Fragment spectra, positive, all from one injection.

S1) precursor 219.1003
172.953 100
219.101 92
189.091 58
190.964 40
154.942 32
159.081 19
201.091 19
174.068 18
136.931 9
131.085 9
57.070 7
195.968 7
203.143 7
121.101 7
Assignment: The ion is C13H15O3+. This scan alone may not settle the call. Observed at 2.0 min.

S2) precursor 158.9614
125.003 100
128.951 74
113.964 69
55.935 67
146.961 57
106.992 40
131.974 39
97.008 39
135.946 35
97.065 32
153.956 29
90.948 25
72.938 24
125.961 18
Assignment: Reads as inorganic or metal-containing ion. Confidence 0.80. Observed at 1.9 min.

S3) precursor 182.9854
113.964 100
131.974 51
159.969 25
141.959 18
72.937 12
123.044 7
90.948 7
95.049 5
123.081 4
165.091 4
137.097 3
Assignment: Reads as inorganic or metal-containing ion. Confidence 0.80. Observed at 2.0 min.

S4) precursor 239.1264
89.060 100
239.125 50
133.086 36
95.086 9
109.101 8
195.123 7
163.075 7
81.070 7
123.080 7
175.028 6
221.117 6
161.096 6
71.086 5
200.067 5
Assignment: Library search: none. Formula: undetermined. By mass alone: 109.101 C8H13+, 95.086 C7H11+, 89.060 C4H9O2+, 81.070 C6H9+. Possible markers: 89.060 (polyethylene glycol unit). Observed at 1.9 min.

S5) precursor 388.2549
89.060 100 C4H9O2+
133.086 60 C6H13O3+
177.113 20 C8H17O4+
371.227 19 C16H35O9+ loss of NH3
Assignment: Likely Octaethylene glycol, OCCOCCOCCOCCOCCOCCOCCOCCO (C16H34O9, [M+NH4]+). Likely class: Organooxygen compounds. Confidence 0.75. Observed at 2.0 min.
Ranked candidates for C16H34O9 [M+NH4]+: 0.75 Octaethylene glycol, OCCOCCOCCOCCOCCOCCOCCOCCO; 0.25 other

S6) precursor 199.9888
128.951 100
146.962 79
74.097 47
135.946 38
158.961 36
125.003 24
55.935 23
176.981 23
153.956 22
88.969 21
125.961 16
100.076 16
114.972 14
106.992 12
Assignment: Reads as inorganic or metal-containing ion. Confidence 0.80. Observed at 1.8 min.

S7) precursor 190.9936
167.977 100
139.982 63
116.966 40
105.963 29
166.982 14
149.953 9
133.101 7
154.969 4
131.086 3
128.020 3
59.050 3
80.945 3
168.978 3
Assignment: Reads as inorganic or metal-containing ion. Confidence 0.80. Observed at 1.8 min.

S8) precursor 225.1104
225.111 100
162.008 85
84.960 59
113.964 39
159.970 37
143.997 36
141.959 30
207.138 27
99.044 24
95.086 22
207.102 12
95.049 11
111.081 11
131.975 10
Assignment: Tentative composition C10H18NaO4+. Much of the strong signal is not assigned to this ion. Observed at 1.8 min.

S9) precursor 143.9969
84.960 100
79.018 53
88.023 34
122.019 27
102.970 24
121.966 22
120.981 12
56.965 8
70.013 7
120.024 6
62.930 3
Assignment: Reads as inorganic or metal-containing ion. This scan alone may not settle the call. Confidence 0.78. Observed at 2.0 min.

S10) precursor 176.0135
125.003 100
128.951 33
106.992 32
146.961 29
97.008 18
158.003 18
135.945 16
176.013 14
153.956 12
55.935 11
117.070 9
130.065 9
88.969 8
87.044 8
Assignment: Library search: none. Formula: undetermined. Precursor loses H2O to 158.003. Observed at 1.9 min.

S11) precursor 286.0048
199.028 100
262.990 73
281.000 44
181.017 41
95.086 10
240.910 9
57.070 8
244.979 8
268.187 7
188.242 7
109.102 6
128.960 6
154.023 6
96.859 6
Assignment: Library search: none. Formula: undetermined. By mass alone: 57.070 C4H9+. Observed at 2.0 min.

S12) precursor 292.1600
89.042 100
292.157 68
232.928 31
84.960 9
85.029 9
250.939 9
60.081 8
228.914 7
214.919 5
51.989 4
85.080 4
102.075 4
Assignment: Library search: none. Formula: undetermined. By mass alone: 85.029 C4H5O2+, 60.081 C3H10N+. Observed at 2.0 min.

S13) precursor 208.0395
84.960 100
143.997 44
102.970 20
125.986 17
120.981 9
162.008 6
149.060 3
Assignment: Reads as calcium adduct ion (CaC7H10N3O2+). Confidence 0.80. Observed at 2.0 min.

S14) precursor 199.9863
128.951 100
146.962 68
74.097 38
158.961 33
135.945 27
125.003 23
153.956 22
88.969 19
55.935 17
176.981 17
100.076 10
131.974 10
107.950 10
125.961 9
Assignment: Reads as inorganic or metal-containing ion. Confidence 0.80. Observed at 2.0 min.

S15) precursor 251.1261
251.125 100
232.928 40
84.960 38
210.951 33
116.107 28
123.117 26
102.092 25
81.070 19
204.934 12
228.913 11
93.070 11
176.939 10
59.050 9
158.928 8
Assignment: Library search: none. Formula: undetermined. By mass alone: 123.117 C9H15+, 102.092 C5H12NO+, 93.070 C7H9+, 81.070 C6H9+, 59.050 C3H7O+. Observed at 1.9 min.

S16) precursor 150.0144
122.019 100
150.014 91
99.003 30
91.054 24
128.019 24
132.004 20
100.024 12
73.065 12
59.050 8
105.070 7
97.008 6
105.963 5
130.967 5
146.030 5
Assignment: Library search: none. Formula: undetermined. Precursor loses H2O to 132.004, CO to 122.019. Observed at 1.9 min.

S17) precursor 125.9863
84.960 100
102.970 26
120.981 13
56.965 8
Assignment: Reads as calcium adduct ion (CaC3H4NO2+). Confidence 0.65. Observed at 2.0 min.

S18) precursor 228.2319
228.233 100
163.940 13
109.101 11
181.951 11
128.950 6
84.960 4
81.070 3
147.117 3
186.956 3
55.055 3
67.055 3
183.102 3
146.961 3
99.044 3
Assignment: Tentative composition C14H30NO+. This spectrum alone may not be enough to confirm it. Observed at 2.0 min.

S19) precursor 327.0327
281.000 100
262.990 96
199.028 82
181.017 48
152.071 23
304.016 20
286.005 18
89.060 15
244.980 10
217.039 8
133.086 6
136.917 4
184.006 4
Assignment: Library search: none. Formula: undetermined. By mass alone: 89.060 C4H9O2+. Possible markers: 89.060 (polyethylene glycol unit). Observed at 2.0 min.

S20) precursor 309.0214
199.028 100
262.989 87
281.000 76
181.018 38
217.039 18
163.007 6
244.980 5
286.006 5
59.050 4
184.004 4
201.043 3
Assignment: Reads as calcium adduct ion (CaC11H13N2O4S+). Confidence 0.67. Observed at 1.9 min.

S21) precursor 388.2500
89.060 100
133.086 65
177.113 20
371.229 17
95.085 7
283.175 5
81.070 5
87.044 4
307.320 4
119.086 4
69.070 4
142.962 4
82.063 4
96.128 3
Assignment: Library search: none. Candidate ion formulas, none certain: C20H38NO4S+ 0.11. By mass alone: 95.085 C7H11+, 89.060 C4H9O2+. Possible markers: 89.060 (polyethylene glycol unit). Observed at 1.8 min.

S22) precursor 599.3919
216.123 100 C10H18NO4+
184.170 78 C11H22NO+
84.081 48 C5H10N+
599.393 43 precursor
298.201 38 C16H28NO4+
123.117 26 C9H15+
159.065 23 C7H11O4+
202.107 18 C9H16NO4+
81.070 15 C6H9+
285.181 8 C14H25N2O4+
166.160 8 C11H20N+
499.299 5 C25H43N2O8+
128.107 5 C7H14NO+
217.127 5
Assignment: Tentative composition C31H55N2O9+. Confidence 0.67. Observed at 2.1 min.

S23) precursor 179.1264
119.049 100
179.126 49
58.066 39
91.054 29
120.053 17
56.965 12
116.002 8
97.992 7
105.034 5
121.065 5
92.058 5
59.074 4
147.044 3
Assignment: The ion is C11H16NO+. The selected precursor is its M+1 isotope peak. Confidence 0.97. Observed at 1.8 min.

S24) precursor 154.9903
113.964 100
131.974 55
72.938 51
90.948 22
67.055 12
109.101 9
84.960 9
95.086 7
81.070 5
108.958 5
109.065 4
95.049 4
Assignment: Reads as inorganic or metal-containing ion. Confidence 0.80. Observed at 1.9 min.

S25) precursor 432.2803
89.060 100 C4H9O2+
133.086 61 C6H13O3+
177.112 15 C8H17O4+
415.254 13 C18H39O10+ loss of NH3
87.044 5 C4H7O2+
221.138 3
Assignment: Likely Nonaethylene glycol, OCCOCCOCCOCCOCCOCCOCCOCCOCCO (C18H38O10, [M+NH4]+). Likely class: Organooxygen compounds. Confidence 0.88. Observed at 2.0 min.
Ranked candidates for C18H38O10 [M+NH4]+: 0.88 Nonaethylene glycol, OCCOCCOCCOCCOCCOCCOCCOCCOCCO; 0.12 other

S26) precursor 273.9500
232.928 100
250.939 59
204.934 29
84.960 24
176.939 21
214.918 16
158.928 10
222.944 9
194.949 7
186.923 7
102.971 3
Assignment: Reads as inorganic or metal-containing ion. Confidence 0.80. Observed at 1.8 min.

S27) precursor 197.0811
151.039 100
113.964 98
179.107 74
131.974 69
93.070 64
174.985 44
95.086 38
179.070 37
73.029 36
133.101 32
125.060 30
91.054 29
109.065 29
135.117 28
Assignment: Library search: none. Formula: undetermined. Precursor loses H2O to 179.070, C2H6O to 151.039. By mass alone: 95.086 C7H11+, 93.070 C7H9+, 91.054 C7H7+, 73.029 C3H5O2+. Possible markers: 91.054 (benzyl or tropylium). Observed at 2.0 min.

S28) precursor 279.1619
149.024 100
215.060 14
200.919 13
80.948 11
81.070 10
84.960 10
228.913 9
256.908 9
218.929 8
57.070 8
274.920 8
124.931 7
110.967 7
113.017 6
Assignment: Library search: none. Candidate ion formulas, none certain: C13H27O4S+ 0.09. By mass alone: 81.070 C6H9+, 57.070 C4H9+. Observed at 2.0 min.

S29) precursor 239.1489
89.060 100 C4H9O2+
133.086 42 C6H13O3+
95.086 18 C7H11+
84.960 10
81.070 8 C6H9+
73.029 8 C3H5O2+
221.155 7
109.101 6 C8H13+
159.079 6
175.150 6
71.050 6 C4H7O+
195.122 5 C8H19O5+ loss of C2H4O
165.054 5
119.086 5 C9H11+
Assignment: [M+H]+ of C10H22O6; a weak lead is pentaethylene glycol, OCCOCCOCCOCCOCCO or something close to it. Confidence 0.56. Observed at 1.9 min.
Ranked candidates for C10H22O6 [M+H]+: 0.43 pentaethylene glycol, OCCOCCOCCOCCOCCO; 0.57 other

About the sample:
Source: Homo sapiens
Mass spectrometer: Q Exactive
Sample metadata: method: C18 positive ESI, Q Exactive; material: standard mix of compounds; run type: standard
Title: Amerindians UrbanizationGradient
MassIVE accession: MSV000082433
